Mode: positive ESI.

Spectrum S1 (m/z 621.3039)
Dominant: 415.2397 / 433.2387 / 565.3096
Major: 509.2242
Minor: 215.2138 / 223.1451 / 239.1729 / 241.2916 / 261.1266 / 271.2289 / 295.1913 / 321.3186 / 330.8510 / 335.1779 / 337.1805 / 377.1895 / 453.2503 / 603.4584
The ion is C33H51O7P2+. A better scan would help confirm this. Retention 45.6 min.

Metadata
Organism: Homo sapiens
Mass spectrometer: LTQ Orbitrap Velos
Study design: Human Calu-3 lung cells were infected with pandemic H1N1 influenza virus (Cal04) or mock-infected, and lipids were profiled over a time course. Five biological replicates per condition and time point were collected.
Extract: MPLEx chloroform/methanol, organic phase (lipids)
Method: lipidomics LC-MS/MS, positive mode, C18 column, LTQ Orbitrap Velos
Treatment: pandemic H1N1 influenza virus (Cal04)
Material: cultured lung cells, lipid extract
Time: 12 h
Strain: Calu-3
Data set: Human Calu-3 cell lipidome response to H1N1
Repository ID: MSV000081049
